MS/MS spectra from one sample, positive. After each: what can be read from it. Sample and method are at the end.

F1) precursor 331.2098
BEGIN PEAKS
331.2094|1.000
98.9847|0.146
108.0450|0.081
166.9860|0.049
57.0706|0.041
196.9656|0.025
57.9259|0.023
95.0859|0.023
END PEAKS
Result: Low-mass fragments fit 108.0450 C6H6NO+, 95.0859 C7H11+, 57.0706 C4H9+. Eluted at 43.8 min.

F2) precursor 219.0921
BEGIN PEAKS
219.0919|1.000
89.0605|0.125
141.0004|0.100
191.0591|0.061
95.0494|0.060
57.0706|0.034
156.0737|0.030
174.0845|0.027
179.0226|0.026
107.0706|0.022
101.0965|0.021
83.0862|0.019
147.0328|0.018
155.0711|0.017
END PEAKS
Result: Low-mass fragments fit 89.0605 C4H9O2+, 83.0862 C6H11+, 57.0706 C4H9+. Possible markers: 89.0605 (polyethylene glycol unit). Eluted at 43.8 min.

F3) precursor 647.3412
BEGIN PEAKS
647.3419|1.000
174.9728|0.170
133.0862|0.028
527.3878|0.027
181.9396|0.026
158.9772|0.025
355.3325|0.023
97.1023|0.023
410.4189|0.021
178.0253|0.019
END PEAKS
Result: Tentative composition C33H52NaO11+. Eluted at 43.6 min.
Peak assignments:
647.3419 C33H52NaO11+ (precursor)
178.0253 C7H7NaO4+•
174.9728 CH3O10+
158.9772 CH3O9+
133.0862 C6H13O3+
97.1023 C7H13+

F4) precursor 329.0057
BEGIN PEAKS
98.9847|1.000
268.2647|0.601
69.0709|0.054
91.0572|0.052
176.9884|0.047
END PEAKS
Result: Tentative composition C9H19Cl3O4P+. The selected precursor is its M+2 isotope peak. Eluted at 43.5 min.

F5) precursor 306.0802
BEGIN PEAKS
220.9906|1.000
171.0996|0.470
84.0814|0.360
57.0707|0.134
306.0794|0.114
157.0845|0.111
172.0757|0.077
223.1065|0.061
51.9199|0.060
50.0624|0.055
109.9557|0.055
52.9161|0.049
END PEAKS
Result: Ranked ion formulas (unconfirmed): C9H17NNaO9+ 0.61. If right, neutral C9H17NO9, [M+Na]+. If C9H17NNaO9+: assigned ions: 220.9906 C4H6NaO9+, 157.0845 C6H14NaO3+, 84.0814 C5H10N+, 57.0707 C4H9+. Eluted at 43.6 min.

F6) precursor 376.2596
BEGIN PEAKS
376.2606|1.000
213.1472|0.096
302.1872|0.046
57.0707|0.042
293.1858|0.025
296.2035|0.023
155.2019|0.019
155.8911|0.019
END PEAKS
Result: Tentative composition C21H34N3O3+. This scan alone may not settle the call. Eluted at 43.7 min.

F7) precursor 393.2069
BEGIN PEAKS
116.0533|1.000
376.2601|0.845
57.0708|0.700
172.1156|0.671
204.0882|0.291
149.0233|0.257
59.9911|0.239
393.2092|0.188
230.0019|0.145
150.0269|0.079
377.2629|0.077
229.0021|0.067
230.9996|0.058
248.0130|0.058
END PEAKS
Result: Tentative composition C18H37N2OS3+. Eluted at 43.6 min.
Peak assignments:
393.2092 C18H37N2OS3+ (precursor)
204.0882 C9H18NS2+
172.1156 C9H18NS+
116.0533 C5H10NS+
59.9911 CH2NS+
57.0708 C4H9+
Candidates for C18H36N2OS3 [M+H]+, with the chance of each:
CCCCN(CCCC)C(=S)S(=O)C(=S)N(CCCC)CCCC (in silico) 0.08
CCCCN(CCCC)C(=O)SSC(=S)N(CCCC)CCCC (in silico) 0.06
not listed 0.86

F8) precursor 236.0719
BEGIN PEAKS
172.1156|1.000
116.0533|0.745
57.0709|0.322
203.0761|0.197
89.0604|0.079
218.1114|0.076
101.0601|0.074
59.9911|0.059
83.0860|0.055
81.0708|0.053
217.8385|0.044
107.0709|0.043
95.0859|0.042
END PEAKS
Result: Low-mass fragments fit 101.0601 C5H9O2+, 89.0604 C4H9O2+, 83.0860 C6H11+, 81.0708 C6H9+. Eluted at 43.6 min.

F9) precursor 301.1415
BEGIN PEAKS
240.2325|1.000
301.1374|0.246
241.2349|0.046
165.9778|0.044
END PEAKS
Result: Ion formula C16H22NaO4+; adduct and structure open. Another ion of the same compound would help confirm this. Eluted at 43.8 min.

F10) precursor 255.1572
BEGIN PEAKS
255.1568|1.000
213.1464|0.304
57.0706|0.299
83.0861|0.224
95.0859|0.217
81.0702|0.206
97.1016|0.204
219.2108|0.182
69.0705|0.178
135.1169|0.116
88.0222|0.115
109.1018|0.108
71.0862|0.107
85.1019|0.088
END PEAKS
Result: Ranked ion formulas (unconfirmed): C12H24NaO4+ 0.09. Mass differences fit C2H2O to 213.1464. Low-mass fragments fit 135.1169 C10H15+, 97.1016 C7H13+, 85.1019 C6H13+, 83.0861 C6H11+, 71.0862 C5H11+, 69.0705 C5H9+, 57.0706 C4H9+. Eluted at 43.5 min.

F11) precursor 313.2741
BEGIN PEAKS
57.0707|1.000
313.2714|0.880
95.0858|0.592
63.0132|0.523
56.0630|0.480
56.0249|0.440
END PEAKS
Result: Tentative composition C19H37O3+. Eluted at 43.5 min.
Peak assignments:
95.0858 C7H11+
57.0707 C4H9+

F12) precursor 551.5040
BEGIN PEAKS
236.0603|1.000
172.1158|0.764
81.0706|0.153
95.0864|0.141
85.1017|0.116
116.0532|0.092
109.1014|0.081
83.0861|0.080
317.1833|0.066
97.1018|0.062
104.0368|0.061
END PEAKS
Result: Low-mass fragments fit 109.1014 C8H13+, 97.1018 C7H13+, 95.0864 C7H11+, 85.1017 C6H13+, 83.0861 C6H11+, 81.0706 C6H9+. Eluted at 43.7 min.

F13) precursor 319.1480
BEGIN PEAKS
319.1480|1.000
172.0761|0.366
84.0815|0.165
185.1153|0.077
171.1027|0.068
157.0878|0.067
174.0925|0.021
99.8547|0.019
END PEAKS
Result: Likely N,N-dimethyl-5-piperidin-1-ylsulfonylnaphthalen-1-amine, CN(C)c1cccc2c(S(=O)(=O)N3CCCCC3)cccc12 (C17H22N2O2S, [M+H]+). Class: Naphthalenes. Eluted at 43.7 min.
Peak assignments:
319.1480 C17H23N2O2S+ (precursor)
172.0761 C11H10NO+
84.0815 C5H10N+ tetrahydropyridinium (piperidine type)
Candidates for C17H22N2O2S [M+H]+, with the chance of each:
N,N-dimethyl-5-piperidin-1-ylsulfonylnaphthalen-1-amine, CN(C)c1cccc2c(S(=O)(=O)N3CCCCC3)cccc12 0.71
not listed 0.29

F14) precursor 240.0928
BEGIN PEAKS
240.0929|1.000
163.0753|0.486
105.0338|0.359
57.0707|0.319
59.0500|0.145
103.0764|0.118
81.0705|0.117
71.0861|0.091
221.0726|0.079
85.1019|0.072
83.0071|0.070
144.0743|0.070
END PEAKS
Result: Low-mass fragments fit 103.0764 C5H11O2+, 59.0500 C3H7O+, 57.0707 C4H9+. Eluted at 43.7 min.

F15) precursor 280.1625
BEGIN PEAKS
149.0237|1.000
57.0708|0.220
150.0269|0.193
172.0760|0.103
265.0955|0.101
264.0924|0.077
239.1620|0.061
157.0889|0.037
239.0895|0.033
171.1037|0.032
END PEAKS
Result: C16H23O4+; most likely C16H22O4 as [M+H]+. No structure assigned. Class: Benzene and substituted derivatives. The selected precursor is its M+1 isotope peak. Eluted at 43.5 min.

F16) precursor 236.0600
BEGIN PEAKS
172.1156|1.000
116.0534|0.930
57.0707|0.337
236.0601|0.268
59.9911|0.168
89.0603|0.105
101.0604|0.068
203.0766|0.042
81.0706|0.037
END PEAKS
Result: Low-mass fragments fit 101.0604 C5H9O2+, 89.0603 C4H9O2+, 57.0707 C4H9+. Eluted at 43.6 min.

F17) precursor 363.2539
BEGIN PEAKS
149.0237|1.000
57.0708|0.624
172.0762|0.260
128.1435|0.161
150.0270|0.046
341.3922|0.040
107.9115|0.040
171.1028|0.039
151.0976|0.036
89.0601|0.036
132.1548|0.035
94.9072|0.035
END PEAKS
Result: Tentatively Diheptyl phthalate, CCCCCCCOC(=O)c1ccccc1C(=O)OCCCCCCC or a related isomer (C22H34O4, [M+H]+). Class: Benzene and substituted derivatives. Eluted at 43.7 min.
Peak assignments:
149.0237 C8H5O3+
57.0708 C4H9+
Candidates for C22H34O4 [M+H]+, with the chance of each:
Diisoheptyl phthalate, CC(C)CCCCOC(=O)c1ccccc1C(=O)OCCCCC(C)C 0.21
Diheptyl phthalate, CCCCCCCOC(=O)c1ccccc1C(=O)OCCCCCCC 0.17
not listed 0.62

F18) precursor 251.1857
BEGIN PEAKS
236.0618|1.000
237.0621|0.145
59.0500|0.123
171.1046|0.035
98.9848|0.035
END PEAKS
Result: Tentative composition C12H27O5+. The call may need more than this one scan. Eluted at 43.7 min.

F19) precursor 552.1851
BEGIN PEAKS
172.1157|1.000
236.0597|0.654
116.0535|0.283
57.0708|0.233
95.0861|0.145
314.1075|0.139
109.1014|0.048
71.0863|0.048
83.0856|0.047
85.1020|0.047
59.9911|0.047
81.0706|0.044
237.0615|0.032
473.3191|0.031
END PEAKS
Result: Ranked ion formulas (unconfirmed): C33H30NO5S+ 0.50. If C33H30NO5S+: assigned ions: 314.1075 C14H20NO5S+, 236.0597 C8H14NO5S+, 172.1157 C9H18NS+, 116.0535 C5H10NS+, 109.1014 C8H13+, 95.0861 C7H11+, 85.1020 C6H13+, 83.0856 C6H11+, 81.0706 C6H9+, 71.0863 C5H11+, 59.9911 CH2NS+, 57.0708 C4H9+. Eluted at 43.6 min.

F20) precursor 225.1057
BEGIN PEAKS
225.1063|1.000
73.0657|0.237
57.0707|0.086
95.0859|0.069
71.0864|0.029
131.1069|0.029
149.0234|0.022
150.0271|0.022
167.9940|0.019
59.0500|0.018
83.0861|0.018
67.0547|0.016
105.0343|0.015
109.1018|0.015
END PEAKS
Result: Low-mass fragments fit 109.1018 C8H13+, 95.0859 C7H11+, 83.0861 C6H11+, 73.0657 C4H9O+, 71.0864 C5H11+, 67.0547 C5H7+, 59.0500 C3H7O+, 57.0707 C4H9+. Eluted at 43.8 min.

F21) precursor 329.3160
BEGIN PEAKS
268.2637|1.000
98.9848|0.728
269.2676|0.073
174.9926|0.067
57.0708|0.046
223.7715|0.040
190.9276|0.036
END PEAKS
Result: Ion formula C19H41N2O2+; adduct and structure open. Eluted at 43.8 min.

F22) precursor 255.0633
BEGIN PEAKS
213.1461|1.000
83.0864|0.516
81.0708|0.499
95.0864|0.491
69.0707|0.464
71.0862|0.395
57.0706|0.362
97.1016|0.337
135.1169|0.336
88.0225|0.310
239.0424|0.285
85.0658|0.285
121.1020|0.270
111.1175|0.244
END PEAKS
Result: Low-mass fragments fit 97.1016 C7H13+, 95.0864 C7H11+, 85.0658 C5H9O+, 83.0864 C6H11+, 81.0708 C6H9+, 71.0862 C5H11+, 69.0707 C5H9+, 57.0706 C4H9+. Eluted at 43.7 min.

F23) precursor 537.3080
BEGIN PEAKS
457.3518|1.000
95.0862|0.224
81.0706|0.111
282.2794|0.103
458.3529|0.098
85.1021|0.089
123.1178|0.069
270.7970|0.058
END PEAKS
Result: Mass differences fit SO3 to 457.3518. Low-mass fragments fit 123.1178 C9H15+, 95.0862 C7H11+, 85.1021 C6H13+, 81.0706 C6H9+. Eluted at 43.5 min.

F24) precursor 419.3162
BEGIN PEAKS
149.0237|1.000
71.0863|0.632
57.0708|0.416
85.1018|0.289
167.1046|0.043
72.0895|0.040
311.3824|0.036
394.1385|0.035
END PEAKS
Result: C26H43O4+; most likely C26H42O4 as [M+H]+. No structure assigned. Class: Benzene and substituted derivatives. Eluted at 43.6 min.
Peak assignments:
149.0237 C8H5O3+
85.1018 C6H13+
71.0863 C5H11+
57.0708 C4H9+
Candidates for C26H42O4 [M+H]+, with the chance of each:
Diisononyl phthalate, CC(C)CCCCCCOC(=O)c1ccccc1C(=O)OCCCCCCC(C)C 0.30
Bis(3,5,5-trimethylhexyl) phthalate, CC(CCOC(=O)c1ccccc1C(=O)OCCC(C)CC(C)(C)C)CC(C)(C)C 0.05
bis(2,4-dimethylheptyl) benzene-1,2-dicarboxylate, CCCC(C)CC(C)COC(=O)c1ccccc1C(=O)OCC(C)CC(C)CCC 0.03
not listed 0.62

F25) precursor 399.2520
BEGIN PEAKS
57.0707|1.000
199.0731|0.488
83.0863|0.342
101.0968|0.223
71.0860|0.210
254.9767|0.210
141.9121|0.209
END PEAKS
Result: Low-mass fragments fit 101.0968 C6H13O+, 83.0863 C6H11+, 71.0860 C5H11+, 57.0707 C4H9+. Eluted at 43.5 min.

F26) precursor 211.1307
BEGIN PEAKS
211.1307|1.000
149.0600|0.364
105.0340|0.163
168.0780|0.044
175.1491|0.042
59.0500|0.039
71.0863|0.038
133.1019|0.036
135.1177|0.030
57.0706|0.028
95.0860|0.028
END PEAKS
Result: Tentative composition C10H20NaO3+. The call may need more than this one scan. Eluted at 43.6 min.

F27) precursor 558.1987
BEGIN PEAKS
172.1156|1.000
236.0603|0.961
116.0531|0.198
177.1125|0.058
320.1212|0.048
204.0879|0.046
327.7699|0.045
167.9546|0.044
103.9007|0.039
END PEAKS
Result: Ranked ion formulas (unconfirmed): C25H36NO11S+ 0.17. Eluted at 43.6 min.

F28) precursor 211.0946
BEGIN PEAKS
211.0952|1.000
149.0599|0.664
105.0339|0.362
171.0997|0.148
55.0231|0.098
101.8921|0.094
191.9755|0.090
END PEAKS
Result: Tentative composition C9H16NaO4+. Eluted at 43.6 min.

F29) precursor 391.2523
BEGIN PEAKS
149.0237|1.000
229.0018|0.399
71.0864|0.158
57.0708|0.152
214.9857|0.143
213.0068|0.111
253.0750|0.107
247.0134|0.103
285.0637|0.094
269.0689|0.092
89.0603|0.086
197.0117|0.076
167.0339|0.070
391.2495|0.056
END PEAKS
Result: Low-mass fragments fit 89.0603 C4H9O2+, 71.0864 C5H11+, 57.0708 C4H9+. Eluted at 43.5 min.

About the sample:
Source given for the study: environmental samples
Method: amino acid targeted analysis
Material: fracking fluid
Dataset: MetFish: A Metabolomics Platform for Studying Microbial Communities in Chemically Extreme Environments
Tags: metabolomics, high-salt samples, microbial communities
